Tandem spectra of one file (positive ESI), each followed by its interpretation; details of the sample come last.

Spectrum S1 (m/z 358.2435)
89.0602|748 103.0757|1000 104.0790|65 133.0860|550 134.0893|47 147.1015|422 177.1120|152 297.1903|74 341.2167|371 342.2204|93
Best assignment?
[M+NH4]+ of C15H32O8, probably COCCOCCOCCOCCOCCOCCOCCO. Likely class: Organooxygen compounds. Confidence 0.76. tR 131 s.
Possible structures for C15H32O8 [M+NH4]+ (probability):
  COCCOCCOCCOCCOCCOCCOCCO 76%
  other 24%
Peaks:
  89.0602 C4H9O2+
  103.0757 C5H11O2+ (piece *CCOCCOC)
  133.0860 C6H13O3+
  147.1015 C7H15O3+ (piece *CCOCCOCCOC)
  177.1120 C8H17O4+
  297.1903 C13H29O7+
  341.2167 C15H33O8+

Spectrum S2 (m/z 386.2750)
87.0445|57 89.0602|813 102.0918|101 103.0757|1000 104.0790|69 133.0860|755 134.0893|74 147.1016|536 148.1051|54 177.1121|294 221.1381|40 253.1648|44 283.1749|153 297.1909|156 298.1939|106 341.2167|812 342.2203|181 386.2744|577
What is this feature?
Ion formula probably C17H40NO8+. Confidence 0.59. tR 132 s.
Peaks:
  87.0445 C4H7O2+
  89.0602 C4H9O2+
  103.0757 C5H11O2+
  133.0860 C6H13O3+
  147.1016 C7H15O3+
  177.1121 C8H17O4+
  253.1648 C11H25O6+
  283.1749 C12H27O7+
  297.1909 C13H29O7+
  341.2167 C15H33O8+
  386.2744 C17H40NO8+ precursor

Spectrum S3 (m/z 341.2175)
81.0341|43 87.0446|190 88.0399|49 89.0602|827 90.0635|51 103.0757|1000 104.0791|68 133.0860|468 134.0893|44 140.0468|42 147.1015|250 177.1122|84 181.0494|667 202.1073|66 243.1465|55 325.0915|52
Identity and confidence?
Tentatively COCCOCCOCCOCCOCCOCCOCCO (C15H32O8, [M+H]+). Likely class: Organooxygen compounds. This scan alone may not settle the call. Confidence 0.61. tR 132 s.
Possible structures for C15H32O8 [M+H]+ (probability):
  COCCOCCOCCOCCOCCOCCOCCO 61%
  other 39%
Peaks:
  81.0341 C5H5O+
  87.0446 C4H7O2+
  89.0602 C4H9O2+
  103.0757 C5H11O2+
  133.0860 C6H13O3+
  147.1015 C7H15O3+
  177.1122 C8H17O4+

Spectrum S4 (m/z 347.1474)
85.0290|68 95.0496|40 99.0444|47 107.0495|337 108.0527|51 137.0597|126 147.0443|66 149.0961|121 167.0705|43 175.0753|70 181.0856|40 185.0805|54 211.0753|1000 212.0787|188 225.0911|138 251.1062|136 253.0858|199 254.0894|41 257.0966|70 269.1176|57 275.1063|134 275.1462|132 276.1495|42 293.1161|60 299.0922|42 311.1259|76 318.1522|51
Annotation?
Tentatively Oc1ccc2cc1-c1cc(ccc1O)CC(O)C(O)CC(O)C(O)C2 or a related isomer (C19H22O6, [M+H]+). Confidence 0.51. tR 132 s.
Possible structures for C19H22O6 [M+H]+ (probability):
  Oc1ccc2cc1-c1cc(ccc1O)CC(O)C(O)CC(O)C(O)C2 35%
  Oc1ccc2cc1-c1cc(ccc1O)CC(O)C(O)C(O)CC(O)C2 10%
  other 55%
Peaks:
  85.0290 C4H5O2+
  95.0496 C6H7O+
  99.0444 C5H7O2+
  107.0495 C7H7O+
  137.0597 C8H9O2+
  147.0443 C9H7O2+
  167.0705 C9H11O3+
  175.0753 C11H11O2+
  181.0856 C10H13O3+
  185.0805 C9H13O4+
  211.0753 C14H11O2+
  225.0911 C15H13O2+
  251.1062 C17H15O2+
  253.0858 C16H13O3+
  257.0966 C19H13O+
  269.1176 C17H17O3+
  275.1063 C19H15O2+
  293.1161 C19H17O3+
  299.0922 C17H15O5+

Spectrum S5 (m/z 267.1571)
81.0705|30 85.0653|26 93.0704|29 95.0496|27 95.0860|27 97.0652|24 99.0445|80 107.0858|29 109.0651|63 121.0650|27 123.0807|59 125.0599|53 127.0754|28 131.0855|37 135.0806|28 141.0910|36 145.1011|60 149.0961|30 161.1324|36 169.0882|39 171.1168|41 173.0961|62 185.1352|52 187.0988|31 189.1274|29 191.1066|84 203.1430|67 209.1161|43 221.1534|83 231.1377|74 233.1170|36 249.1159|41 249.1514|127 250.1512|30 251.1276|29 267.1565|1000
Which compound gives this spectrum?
Ion formula probably C13H24NaO4+. This spectrum alone may not be enough to confirm it. Confidence 0.73. tR 133 s.
Possible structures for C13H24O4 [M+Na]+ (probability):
  Brassylic acid, O=C(O)CCCCCCCCCCCC(=O)O 23%
  CC(C)C(O)C1(C)CCC(C(=O)O)C(C)(C)O1 3%
  other 74%
Peaks:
  81.0705 C6H9+
  85.0653 C5H9O+
  93.0704 C7H9+
  95.0496 C6H7O+
  95.0860 C7H11+
  97.0652 C6H9O+
  99.0445 C5H7O2+
  107.0858 C8H11+
  109.0651 C7H9O+
  121.0650 C8H9O+
  125.0599 C7H9O2+
  127.0754 C7H11O2+
  131.0855 C10H11+
  141.0910 C8H13O2+
  145.1011 C11H13+
  161.1324 C12H17+
  171.1168 C13H15+
  189.1274 C13H17O+
  209.1161 C10H18NaO3+
  267.1565 C13H24NaO4+ precursor

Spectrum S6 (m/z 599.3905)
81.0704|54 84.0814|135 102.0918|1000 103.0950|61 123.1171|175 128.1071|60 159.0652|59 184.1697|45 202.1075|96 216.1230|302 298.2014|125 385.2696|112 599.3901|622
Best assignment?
Fragments with one fitting formula: 128.1071 C7H14NO+, 123.1171 C9H15+, 102.0918 C5H12NO+, 84.0814 C5H10N+, 81.0704 C6H9+. Ranked ion formulas (unconfirmed): C31H55N2O9+ (87% of fragment height). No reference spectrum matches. tR 134 s.

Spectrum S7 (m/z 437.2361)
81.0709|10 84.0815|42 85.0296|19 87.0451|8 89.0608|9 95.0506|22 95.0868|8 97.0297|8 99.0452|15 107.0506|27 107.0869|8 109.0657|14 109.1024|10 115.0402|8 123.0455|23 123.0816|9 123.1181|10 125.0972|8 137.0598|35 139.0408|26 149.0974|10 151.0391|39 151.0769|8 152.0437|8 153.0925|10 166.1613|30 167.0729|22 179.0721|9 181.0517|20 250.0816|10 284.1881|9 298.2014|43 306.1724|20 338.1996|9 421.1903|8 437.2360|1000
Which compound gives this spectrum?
Fragments with one fitting formula: 109.0657 C7H9O+, 84.0815 C5H10N+. Formula: undetermined. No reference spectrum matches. tR 134 s.

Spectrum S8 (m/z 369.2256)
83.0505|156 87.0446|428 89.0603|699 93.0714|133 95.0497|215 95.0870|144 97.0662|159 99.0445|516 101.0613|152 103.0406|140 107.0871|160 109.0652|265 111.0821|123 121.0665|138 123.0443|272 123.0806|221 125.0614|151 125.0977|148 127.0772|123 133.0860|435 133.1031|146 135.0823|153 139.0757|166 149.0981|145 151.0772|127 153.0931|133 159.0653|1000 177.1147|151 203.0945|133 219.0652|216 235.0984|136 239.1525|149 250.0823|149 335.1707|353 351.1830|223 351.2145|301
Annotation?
Mass differences fit H2O to 351.2145. Ranked ion formulas (unconfirmed): C20H33O6+ (58% of fragment height). If C20H33O6+: fragments: 159.0653 C7H11O4+, 139.0757 C8H11O2+, 133.0860 C6H13O3+, 123.0443 C7H7O2+, 109.0652 C7H9O+, 99.0445 C5H7O2+, 95.0497 C6H7O+, 89.0603 C4H9O2+, 87.0446 C4H7O2+. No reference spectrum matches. tR 134 s.

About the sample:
Listed for the study as a whole: Homo sapiens, environmental samples
Mass spectrometer: Orbitrap (Q-Exactive)
Study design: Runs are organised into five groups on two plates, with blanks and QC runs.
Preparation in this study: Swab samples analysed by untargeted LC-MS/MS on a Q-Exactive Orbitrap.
This injection: material: swab
